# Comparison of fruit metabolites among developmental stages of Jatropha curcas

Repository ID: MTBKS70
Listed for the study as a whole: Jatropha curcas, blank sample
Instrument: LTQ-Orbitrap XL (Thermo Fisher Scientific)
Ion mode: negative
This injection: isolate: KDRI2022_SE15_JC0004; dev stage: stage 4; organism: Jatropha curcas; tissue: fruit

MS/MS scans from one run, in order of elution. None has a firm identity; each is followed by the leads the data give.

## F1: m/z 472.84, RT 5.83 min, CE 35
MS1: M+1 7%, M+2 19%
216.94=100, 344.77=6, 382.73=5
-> Reads as inorganic or metal-containing ion. Confidence 0.65.

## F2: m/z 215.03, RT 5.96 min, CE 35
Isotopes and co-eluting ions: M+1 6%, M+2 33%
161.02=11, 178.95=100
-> Reads as inorganic or metal-containing ion. Confidence 0.65.

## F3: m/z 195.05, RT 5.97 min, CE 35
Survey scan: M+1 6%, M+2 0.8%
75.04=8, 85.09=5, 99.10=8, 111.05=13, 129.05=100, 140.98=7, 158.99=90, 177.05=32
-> Best ion formula, uncertain: C6H11O7-. This scan alone may not settle the call.

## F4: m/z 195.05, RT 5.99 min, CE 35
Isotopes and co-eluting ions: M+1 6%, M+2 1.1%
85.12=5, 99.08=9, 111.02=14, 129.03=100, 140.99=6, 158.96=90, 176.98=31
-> Best ion formula, uncertain: C6H11O7-. This scan alone may not settle the call.

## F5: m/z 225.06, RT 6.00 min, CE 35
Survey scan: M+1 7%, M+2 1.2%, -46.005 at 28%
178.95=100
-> Best ion formula, uncertain: C7H13O8-. This ion alone may not settle the call.

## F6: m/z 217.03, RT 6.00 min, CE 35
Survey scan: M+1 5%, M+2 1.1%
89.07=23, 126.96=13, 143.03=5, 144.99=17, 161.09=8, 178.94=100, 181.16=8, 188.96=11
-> Best ion formula, uncertain: C6H12ClO6-. The selected precursor is its M+2 isotope peak.

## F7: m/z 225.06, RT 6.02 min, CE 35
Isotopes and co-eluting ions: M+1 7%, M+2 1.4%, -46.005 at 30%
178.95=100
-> Best ion formula, uncertain: C7H13O8-. This ion alone may not settle the call.

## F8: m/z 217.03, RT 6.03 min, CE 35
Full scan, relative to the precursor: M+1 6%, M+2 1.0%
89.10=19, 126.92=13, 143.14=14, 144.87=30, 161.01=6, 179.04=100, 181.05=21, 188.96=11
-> Best ion formula, uncertain: C6H12ClO6-. The selected precursor is its M+2 isotope peak.
